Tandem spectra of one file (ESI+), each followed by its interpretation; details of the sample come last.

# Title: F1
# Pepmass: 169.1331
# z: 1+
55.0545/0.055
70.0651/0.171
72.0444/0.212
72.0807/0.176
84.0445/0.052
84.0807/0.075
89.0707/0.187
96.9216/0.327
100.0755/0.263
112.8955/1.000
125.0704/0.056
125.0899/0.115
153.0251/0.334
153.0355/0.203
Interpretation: Ion formula probably C9H17N2O+. Some main peaks are unassigned, so the spectrum may be mixed. Retention 15 s.

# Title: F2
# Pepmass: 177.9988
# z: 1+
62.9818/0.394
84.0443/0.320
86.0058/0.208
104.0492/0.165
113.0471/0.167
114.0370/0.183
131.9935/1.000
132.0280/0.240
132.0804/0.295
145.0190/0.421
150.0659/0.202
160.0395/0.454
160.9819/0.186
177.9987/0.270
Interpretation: Neutral losses: CH2O2 to 131.9935. Retention 23 s.

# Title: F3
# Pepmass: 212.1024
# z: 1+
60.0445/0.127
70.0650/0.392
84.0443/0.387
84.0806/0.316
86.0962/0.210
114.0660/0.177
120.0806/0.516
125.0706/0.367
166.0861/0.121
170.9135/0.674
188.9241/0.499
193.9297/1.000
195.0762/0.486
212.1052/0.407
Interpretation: The ion is C9H14N3O3+. This scan alone may not settle the call. Retention 38 s.
Peak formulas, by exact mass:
60.0445 = C2H6NO+
70.0650 = C4H8N+
84.0443 = C4H6NO+
84.0806 = C5H10N+
86.0962 = C5H12N+
114.0660 = C4H8N3O+ loss of C5H6O2
120.0806 = C8H10N+ loss of CH4N2O3
125.0706 = C6H9N2O+ loss of C3H5NO2
195.0762 = C9H11N2O3+ loss of NH3

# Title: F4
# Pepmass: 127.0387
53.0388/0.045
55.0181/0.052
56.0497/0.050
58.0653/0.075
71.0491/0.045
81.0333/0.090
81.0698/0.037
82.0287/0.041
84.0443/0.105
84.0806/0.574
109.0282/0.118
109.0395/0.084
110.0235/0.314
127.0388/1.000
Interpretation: Neutral losses: H2O to 109.0282, CH2O2 to 81.0333. Fragments with one fitting formula: 109.0282 C6H5O2+, 82.0287 C4H4NO+, 81.0333 C5H5O+, 71.0491 C4H7O+, 55.0181 C3H3O+, 53.0388 C4H5+. Retention 44 s.

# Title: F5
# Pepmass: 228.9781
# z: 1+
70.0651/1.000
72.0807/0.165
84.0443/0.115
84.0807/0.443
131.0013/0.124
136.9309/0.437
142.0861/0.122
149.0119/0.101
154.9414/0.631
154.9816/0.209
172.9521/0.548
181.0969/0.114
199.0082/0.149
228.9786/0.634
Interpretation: Neutral losses: HPO3 to 149.0119, H3PO4 to 131.0013. Retention 49 s.

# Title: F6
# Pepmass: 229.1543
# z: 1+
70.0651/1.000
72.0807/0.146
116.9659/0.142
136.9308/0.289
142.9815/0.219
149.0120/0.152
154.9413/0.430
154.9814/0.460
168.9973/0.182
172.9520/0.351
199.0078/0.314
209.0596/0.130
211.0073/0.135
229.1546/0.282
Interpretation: The ion is C11H21N2O3+. This scan alone may not settle the call. Some main peaks are unassigned, so the spectrum may be mixed. Retention 73 s.

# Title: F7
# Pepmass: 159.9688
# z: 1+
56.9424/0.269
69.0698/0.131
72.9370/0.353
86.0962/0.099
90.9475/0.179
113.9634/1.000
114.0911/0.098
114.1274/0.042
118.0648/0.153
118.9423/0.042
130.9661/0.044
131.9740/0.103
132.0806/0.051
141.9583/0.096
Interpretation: Likely inorganic or metal-containing ion. Retention 77 s.

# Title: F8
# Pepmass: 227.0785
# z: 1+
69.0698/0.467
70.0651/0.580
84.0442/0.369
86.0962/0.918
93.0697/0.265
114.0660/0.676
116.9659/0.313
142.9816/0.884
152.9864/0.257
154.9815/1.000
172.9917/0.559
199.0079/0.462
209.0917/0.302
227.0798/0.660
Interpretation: Ion formula probably C8H16KN2O3+. Another ion of the same compound would help confirm this. Retention 93 s.

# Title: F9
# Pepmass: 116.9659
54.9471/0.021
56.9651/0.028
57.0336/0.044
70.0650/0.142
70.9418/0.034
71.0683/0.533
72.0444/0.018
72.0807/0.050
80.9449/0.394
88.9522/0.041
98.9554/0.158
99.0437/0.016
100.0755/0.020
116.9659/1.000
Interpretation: Neutral losses: H2O to 98.9554, 2 H2O to 80.9449. Retention 106 s.

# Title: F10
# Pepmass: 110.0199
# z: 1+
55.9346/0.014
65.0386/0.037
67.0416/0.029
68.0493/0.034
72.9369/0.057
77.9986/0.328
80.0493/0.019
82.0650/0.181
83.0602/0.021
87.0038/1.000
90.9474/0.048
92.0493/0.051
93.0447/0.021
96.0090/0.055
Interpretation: Not annotated. Retention 132 s.

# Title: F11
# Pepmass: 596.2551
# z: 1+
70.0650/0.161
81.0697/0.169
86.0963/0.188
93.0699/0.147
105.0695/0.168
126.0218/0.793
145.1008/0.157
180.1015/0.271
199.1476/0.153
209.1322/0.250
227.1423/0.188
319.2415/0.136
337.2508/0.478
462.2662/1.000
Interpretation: Ion formula probably C26H46NO10S2+. Retention 167 s.
Peak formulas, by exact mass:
70.0650 = C4H8N+
81.0697 = C6H9+
86.0963 = C5H12N+
93.0699 = C7H9+
105.0695 = C8H9+
126.0218 = C2H8NO3S+
145.1008 = C11H13+
180.1015 = C10H14NO2+
199.1476 = C15H19+
209.1322 = C16H17+
227.1423 = C16H19O+
319.2415 = C24H31+
337.2508 = C24H33O+

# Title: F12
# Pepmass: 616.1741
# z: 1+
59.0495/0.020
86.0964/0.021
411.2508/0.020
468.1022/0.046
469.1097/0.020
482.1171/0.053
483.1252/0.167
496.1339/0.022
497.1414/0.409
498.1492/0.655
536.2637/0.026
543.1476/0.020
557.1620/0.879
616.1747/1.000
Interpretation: Tentative formulas, best first: C40H26NO6+ (score 0.21, explains 89%). Retention 170 s.

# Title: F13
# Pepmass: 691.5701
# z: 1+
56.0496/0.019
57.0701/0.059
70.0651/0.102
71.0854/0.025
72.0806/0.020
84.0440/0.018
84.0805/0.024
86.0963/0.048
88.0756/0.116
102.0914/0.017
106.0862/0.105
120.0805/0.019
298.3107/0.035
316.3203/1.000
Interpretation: Fragments with one fitting formula: 106.0862 C4H12NO2+, 88.0756 C4H10NO+, 70.0651 C4H8N+, 57.0701 C4H9+. Retention 170 s.

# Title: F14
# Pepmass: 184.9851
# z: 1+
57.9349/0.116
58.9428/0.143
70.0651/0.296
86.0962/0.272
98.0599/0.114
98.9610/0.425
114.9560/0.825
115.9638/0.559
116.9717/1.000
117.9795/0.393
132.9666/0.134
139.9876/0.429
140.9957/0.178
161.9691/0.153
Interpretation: Likely inorganic or metal-containing ion. Retention 197 s.

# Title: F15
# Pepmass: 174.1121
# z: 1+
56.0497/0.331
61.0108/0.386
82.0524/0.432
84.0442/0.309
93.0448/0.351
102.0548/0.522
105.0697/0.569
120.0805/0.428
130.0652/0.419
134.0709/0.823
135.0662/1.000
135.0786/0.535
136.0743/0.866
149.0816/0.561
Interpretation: The ion is C8H16NO3+. This scan alone may not settle the call. Some main peaks are unassigned, so the spectrum may be mixed. Retention 222 s.

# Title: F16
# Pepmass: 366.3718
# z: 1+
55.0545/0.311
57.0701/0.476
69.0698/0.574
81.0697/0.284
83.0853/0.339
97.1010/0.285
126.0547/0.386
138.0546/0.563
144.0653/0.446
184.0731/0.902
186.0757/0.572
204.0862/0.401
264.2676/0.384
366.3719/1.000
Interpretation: Fragments with one fitting formula: 144.0653 C6H10NO3+, 138.0546 C7H8NO2+, 126.0547 C6H8NO2+, 97.1010 C7H13+, 83.0853 C6H11+, 81.0697 C6H9+, 69.0698 C5H9+, 57.0701 C4H9+, 55.0545 C4H7+. Retention 230 s.

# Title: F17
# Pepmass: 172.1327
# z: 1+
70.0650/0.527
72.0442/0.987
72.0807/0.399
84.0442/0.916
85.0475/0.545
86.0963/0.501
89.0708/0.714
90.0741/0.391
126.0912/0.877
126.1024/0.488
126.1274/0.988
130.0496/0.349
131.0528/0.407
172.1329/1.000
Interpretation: C9H18NO2+; most likely C9H17NO2 as [M+H]+. No structure assigned. Retention 230 s.
Peak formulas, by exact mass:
70.0650 = C4H8N+
72.0442 = C3H6NO+
72.0807 = C4H10N+
84.0442 = C4H6NO+ loss of C5H12O
86.0963 = C5H12N+ loss of C4H6O2
126.0912 = C7H12NO+ loss of C2H6O
126.1274 = C8H16N+ loss of CH2O2
172.1329 = C9H18NO2+ precursor

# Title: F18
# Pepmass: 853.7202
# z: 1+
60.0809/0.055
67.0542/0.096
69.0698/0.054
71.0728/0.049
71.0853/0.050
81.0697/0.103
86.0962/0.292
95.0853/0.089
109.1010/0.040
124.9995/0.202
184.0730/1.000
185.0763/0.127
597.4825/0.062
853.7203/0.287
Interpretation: Fragments with one fitting formula: 95.0853 C7H11+, 86.0962 C5H12N+, 81.0697 C6H9+, 69.0698 C5H9+, 67.0542 C5H7+, 60.0809 C3H10N+. Retention 235 s.

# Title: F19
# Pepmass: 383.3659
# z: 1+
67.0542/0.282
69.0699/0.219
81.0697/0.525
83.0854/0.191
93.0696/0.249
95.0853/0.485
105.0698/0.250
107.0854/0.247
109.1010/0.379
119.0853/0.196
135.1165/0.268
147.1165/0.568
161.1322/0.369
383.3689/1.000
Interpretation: Tentative formulas, best first: C28H47+ (score 0.89, explains 100%). Under C28H47+: fragments: 161.1322 C12H17+, 147.1165 C11H15+, 135.1165 C10H15+, 119.0853 C9H11+, 109.1010 C8H13+, 107.0854 C8H11+, 105.0698 C8H9+, 95.0853 C7H11+, 93.0696 C7H9+, 83.0854 C6H11+, 81.0697 C6H9+, 69.0699 C5H9+, 67.0542 C5H7+. Retention 238 s.

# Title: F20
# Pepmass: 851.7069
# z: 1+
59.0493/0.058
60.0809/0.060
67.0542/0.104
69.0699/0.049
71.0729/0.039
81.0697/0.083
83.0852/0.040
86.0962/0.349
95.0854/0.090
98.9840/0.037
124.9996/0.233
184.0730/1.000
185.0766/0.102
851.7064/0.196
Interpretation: Fragments with one fitting formula: 95.0854 C7H11+, 86.0962 C5H12N+, 81.0697 C6H9+, 67.0542 C5H7+, 60.0809 C3H10N+, 59.0493 C3H7O+. Retention 240 s.

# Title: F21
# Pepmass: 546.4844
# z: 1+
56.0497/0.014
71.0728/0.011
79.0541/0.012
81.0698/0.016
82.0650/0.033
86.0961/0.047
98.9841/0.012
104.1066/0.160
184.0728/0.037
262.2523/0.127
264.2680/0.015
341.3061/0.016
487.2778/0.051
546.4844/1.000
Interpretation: Likely the lipid Cer 33:1;O2 (C33H65NO3, [M+Na]+). Another ion of the same compound would help confirm this. Retention 243 s.
Peak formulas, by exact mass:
56.0497 = C3H6N+
79.0541 = C6H7+
81.0698 = C6H9+
82.0650 = C5H8N+
86.0961 = C5H12N+
104.1066 = C5H14NO+
262.2523 = C18H32N+
264.2680 = C18H34N+
546.4844 = C33H65NNaO3+ precursor

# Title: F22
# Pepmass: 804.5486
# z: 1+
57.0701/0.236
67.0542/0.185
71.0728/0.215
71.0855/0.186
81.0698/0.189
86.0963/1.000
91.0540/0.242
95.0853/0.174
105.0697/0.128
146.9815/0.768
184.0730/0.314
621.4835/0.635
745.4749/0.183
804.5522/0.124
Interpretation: C44H80NNaO8P+; most likely C44H80NO8P as [M+Na]+. No structure assigned. Retention 336 s.
Peak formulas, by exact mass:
57.0701 = C4H9+
67.0542 = C5H7+
71.0855 = C5H11+
81.0698 = C6H9+
86.0963 = C5H12N+
91.0540 = C7H7+
95.0853 = C7H11+
105.0697 = C8H9+
146.9815 = C2H5NaO4P+
745.4749 = C41H71NaO8P+ loss of C3H9N
804.5522 = C44H80NNaO8P+ precursor

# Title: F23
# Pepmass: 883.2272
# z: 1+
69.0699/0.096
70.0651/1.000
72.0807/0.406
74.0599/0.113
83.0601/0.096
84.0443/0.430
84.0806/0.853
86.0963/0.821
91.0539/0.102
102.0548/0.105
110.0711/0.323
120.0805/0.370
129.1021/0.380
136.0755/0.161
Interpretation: Fragments with one fitting formula: 136.0755 C8H10NO+, 129.1021 C6H13N2O+, 120.0805 C8H10N+, 110.0711 C5H8N3+, 102.0548 C4H8NO2+, 91.0539 C7H7+, 86.0963 C5H12N+, 84.0806 C5H10N+, 84.0443 C4H6NO+, 83.0601 C4H7N2+, 74.0599 C3H8NO+, 72.0807 C4H10N+, 70.0651 C4H8N+, 69.0699 C5H9+. Possible markers: 136.0755 (tyrosine immonium), 120.0805 (phenylalanine immonium), 110.0711 (histidine immonium). Retention 354 s.

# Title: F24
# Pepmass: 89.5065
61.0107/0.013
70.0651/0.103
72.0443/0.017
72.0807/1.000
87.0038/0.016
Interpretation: Not annotated. Retention 359 s.

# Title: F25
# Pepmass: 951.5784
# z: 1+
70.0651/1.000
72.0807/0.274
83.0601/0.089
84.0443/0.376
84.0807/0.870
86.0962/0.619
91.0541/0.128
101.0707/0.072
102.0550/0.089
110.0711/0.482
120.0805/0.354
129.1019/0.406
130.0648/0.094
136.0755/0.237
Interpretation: Fragments with one fitting formula: 136.0755 C8H10NO+, 130.0648 C9H8N+, 129.1019 C6H13N2O+, 120.0805 C8H10N+, 110.0711 C5H8N3+, 102.0550 C4H8NO2+, 101.0707 C4H9N2O+, 91.0541 C7H7+, 86.0962 C5H12N+, 84.0807 C5H10N+, 84.0443 C4H6NO+, 83.0601 C4H7N2+, 72.0807 C4H10N+, 70.0651 C4H8N+. Possible markers: 136.0755 (tyrosine immonium), 120.0805 (phenylalanine immonium), 110.0711 (histidine immonium). Retention 361 s.

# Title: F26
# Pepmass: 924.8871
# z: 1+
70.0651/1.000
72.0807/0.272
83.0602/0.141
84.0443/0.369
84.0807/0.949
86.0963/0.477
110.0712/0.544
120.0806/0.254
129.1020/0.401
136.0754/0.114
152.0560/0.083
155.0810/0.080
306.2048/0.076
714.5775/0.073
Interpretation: Fragments with one fitting formula: 155.0810 C7H11N2O2+, 136.0754 C8H10NO+, 129.1020 C6H13N2O+, 120.0806 C8H10N+, 110.0712 C5H8N3+, 86.0963 C5H12N+, 84.0807 C5H10N+, 84.0443 C4H6NO+, 83.0602 C4H7N2+, 72.0807 C4H10N+, 70.0651 C4H8N+. Possible markers: 120.0806 (phenylalanine immonium), 110.0712 (histidine immonium), 86.0963 (leucine or isoleucine immonium). Retention 375 s.

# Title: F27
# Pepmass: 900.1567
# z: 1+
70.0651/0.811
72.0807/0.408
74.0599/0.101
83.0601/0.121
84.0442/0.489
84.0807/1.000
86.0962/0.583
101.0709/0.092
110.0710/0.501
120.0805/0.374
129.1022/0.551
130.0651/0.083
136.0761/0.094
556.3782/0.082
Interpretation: Fragments with one fitting formula: 136.0761 C8H10NO+, 130.0651 C9H8N+, 129.1022 C6H13N2O+, 120.0805 C8H10N+, 110.0710 C5H8N3+, 101.0709 C4H9N2O+, 86.0962 C5H12N+, 84.0807 C5H10N+, 84.0442 C4H6NO+, 83.0601 C4H7N2+, 74.0599 C3H8NO+, 72.0807 C4H10N+, 70.0651 C4H8N+. Possible markers: 120.0805 (phenylalanine immonium), 110.0710 (histidine immonium), 86.0962 (leucine or isoleucine immonium). Retention 376 s.

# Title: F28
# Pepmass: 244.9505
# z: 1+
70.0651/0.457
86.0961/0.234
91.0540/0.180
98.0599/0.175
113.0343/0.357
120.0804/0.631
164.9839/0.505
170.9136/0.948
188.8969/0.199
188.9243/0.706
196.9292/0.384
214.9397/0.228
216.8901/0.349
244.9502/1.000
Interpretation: Likely iron adduct ion: FeC4H10O6Cl+. Retention 430 s.

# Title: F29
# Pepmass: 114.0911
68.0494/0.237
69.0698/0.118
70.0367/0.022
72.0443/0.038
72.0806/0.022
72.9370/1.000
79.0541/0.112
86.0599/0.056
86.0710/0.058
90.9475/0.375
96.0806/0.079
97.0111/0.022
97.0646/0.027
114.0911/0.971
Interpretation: C6H12NO+; most likely C6H11NO as [M+H]+. No structure assigned. Retention 450 s.

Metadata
Organism or sample type: Mus musculus
Instrument: Q Exactive
Run details: time: 89 days post infection; setting: ileum; health: healthy; treatment: uninfected control; distance from anus: 15 cm; method: C8 reverse phase, positive mode, Q Exactive ddMS2; material: small intestine tissue
Dataset: Mice GIMap Small-Intestine Positive
